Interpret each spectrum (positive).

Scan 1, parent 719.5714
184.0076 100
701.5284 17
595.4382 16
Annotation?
Tentatively the lipid SM 34:1;O3 (C39H79N2O7P, [M+H]+). A better scan would help confirm this. Observed at 17.6 min.

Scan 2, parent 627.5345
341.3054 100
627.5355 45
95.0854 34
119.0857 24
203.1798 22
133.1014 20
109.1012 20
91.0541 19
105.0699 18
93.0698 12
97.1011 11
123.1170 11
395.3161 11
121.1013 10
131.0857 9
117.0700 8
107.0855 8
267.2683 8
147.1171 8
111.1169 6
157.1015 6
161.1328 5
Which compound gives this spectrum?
Tentative composition C41H71O4+. Observed at 16.9 min.
Annotated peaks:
  91.0541 C7H7+
  93.0698 C7H9+
  95.0854 C7H11+
  97.1011 C7H13+
  105.0699 C8H9+
  107.0855 C8H11+
  109.1012 C8H13+
  111.1169 C8H15+
  117.0700 C9H9+
  119.0857 C9H11+
  121.1013 C9H13+
  123.1170 C9H15+
  131.0857 C10H11+
  133.1014 C10H13+
  147.1171 C11H15+
  157.1015 C12H13+
  161.1328 C12H17+
  203.1798 C15H23+
  267.2683 C18H35O+
  341.3054 C21H41O3+
  395.3161 C24H43O4+
  627.5355 C41H71O4+ (precursor)

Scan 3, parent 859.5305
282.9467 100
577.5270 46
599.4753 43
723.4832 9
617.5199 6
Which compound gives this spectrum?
Probably PI 34:1, C43H81O13P, as [M+Na]+. Observed at 16.8 min.
Annotated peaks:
  282.9467 C4H5NaO11P+
  599.4753 C33H69NaO5P+

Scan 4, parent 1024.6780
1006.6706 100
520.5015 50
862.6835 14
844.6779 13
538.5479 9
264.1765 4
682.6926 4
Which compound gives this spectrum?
Tentatively iGb3Cer d18:1/16:0, CCCCCCCCCCCCCC=CC(O)C(COC1OC(CO)C(OC2OC(CO)C(O)C(OC3OC(CO)C(O)C(O)C3O)C2O)C(O)C1O)NC(=O)CCCCCCCCCCCCCCC or a related isomer (C52H97NO18, [M+H]+). Observed at 17.8 min.
Annotated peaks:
  1006.6706 C52H96NO17+ (H2O lost)

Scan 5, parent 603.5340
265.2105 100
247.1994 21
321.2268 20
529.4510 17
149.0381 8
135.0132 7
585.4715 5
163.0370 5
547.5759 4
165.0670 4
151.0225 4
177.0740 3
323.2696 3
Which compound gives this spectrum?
Tentative composition C39H71O4+. Some main peaks are unassigned, so the spectrum may be mixed. Observed at 16.9 min.

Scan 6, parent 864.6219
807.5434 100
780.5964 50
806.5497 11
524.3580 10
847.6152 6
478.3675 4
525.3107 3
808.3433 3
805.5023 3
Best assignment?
Tentative composition C46H90NO11S+. A better scan would help confirm this. Some main peaks are unassigned, so the spectrum may be mixed. Observed at 17.4 min.

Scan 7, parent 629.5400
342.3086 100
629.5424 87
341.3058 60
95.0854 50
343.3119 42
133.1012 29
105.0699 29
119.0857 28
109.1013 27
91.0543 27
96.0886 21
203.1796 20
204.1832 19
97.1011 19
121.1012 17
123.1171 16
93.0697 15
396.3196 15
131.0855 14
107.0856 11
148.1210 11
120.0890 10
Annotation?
Tentative composition C41H71O4+. The selected precursor is its M+2 isotope peak. Observed at 17.0 min.

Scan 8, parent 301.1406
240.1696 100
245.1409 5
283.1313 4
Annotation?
Ion formula C16H22NaO4+; adduct and structure open. This ion alone may not settle the call. Some main peaks are unassigned, so the spectrum may be mixed. Observed at 16.8 min.

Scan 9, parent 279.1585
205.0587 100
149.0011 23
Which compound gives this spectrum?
Ion formula C16H23O4+; adduct and structure open. A better scan would help confirm this. Some main peaks are unassigned, so the spectrum may be mixed. Observed at 18.5 min.

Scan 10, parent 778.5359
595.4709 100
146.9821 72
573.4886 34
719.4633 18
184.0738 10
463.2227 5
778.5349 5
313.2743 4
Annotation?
Tentative composition C42H78NNaO8P+. Likely class: Glycerophospholipids. Observed at 18.0 min.
Annotated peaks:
  146.9821 C2H5NaO4P+
  313.2743 C19H37O3+
  463.2227 C23H37NaO6P+
  573.4886 C37H65O4+
  719.4633 C39H69NaO8P+ (C3H9N lost)
  778.5349 C42H78NNaO8P+ (precursor)

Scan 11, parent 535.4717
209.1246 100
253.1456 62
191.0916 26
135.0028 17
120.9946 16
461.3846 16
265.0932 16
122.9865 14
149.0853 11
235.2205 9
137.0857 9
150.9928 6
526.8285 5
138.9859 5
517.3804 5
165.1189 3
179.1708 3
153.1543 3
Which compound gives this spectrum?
Ion formula C34H63O4+; adduct and structure open. A better scan would help confirm this. Some main peaks are unassigned, so the spectrum may be mixed. Observed at 18.1 min.

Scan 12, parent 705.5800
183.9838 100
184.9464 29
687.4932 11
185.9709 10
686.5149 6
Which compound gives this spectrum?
Tentative composition C40H82O7P+. A better scan would help confirm this. Some main peaks are unassigned, so the spectrum may be mixed. Observed at 18.6 min.

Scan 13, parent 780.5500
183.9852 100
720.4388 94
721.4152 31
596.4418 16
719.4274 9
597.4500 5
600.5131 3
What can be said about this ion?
Tentative composition C44H79NO8P+. Some main peaks are unassigned, so the spectrum may be mixed. Observed at 17.9 min.

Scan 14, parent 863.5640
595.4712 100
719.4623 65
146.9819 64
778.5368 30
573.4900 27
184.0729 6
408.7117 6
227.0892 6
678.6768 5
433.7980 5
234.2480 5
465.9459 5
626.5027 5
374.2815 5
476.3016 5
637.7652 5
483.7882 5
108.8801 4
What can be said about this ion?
C45H84O13P+; most likely C45H83O13P as [M+H]+. No structure assigned. A better scan would help confirm this. Observed at 17.3 min.
Annotated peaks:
  573.4900 C37H65O4+
  595.4712 C32H68O7P+

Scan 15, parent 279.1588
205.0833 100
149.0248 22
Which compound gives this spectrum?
Ion formula C16H23O4+; adduct and structure open. Some main peaks are unassigned, so the spectrum may be mixed. Observed at 17.2 min.

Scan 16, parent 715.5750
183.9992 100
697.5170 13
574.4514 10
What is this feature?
Ion formula C40H80N2O6P+; adduct and structure open. A better scan would help confirm this. Observed at 17.6 min.

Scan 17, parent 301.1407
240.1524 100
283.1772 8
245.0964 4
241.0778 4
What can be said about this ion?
Tentative composition C16H22NaO4+. A better scan would help confirm this. Some main peaks are unassigned, so the spectrum may be mixed. Observed at 17.9 min.

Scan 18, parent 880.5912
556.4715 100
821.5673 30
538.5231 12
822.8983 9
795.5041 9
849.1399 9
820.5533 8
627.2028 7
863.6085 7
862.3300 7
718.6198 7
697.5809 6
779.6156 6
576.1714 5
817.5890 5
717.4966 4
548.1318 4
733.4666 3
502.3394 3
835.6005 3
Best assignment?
Tentatively the lipid PI 36:2 (C45H83O13P, [M+NH4]+). A better scan would help confirm this. Observed at 17.3 min.
Annotated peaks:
  717.4966 C42H69O9+
  718.6198 C41H84NO8+
  795.5041 C40H76O13P+ (C5H11N lost)

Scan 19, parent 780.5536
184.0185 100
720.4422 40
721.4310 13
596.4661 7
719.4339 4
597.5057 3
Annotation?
Tentative composition C44H79NO8P+. A better scan would help confirm this. Some main peaks are unassigned, so the spectrum may be mixed. Observed at 17.2 min.

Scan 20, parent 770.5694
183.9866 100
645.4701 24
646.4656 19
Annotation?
Tentative composition C43H81NO8P+. A better scan would help confirm this. Observed at 18.2 min.

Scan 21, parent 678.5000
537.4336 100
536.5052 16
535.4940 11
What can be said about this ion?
Tentative composition C44H69ClNO2+. A better scan would help confirm this. Observed at 18.2 min.
Annotated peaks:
  537.4336 C33H60ClNO2+•

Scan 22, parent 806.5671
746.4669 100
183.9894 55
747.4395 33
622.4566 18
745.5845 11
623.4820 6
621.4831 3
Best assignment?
Tentative composition C46H81NO8P+. Some main peaks are unassigned, so the spectrum may be mixed. Observed at 17.8 min.

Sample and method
Instrument: LTQ Velos ETD
Run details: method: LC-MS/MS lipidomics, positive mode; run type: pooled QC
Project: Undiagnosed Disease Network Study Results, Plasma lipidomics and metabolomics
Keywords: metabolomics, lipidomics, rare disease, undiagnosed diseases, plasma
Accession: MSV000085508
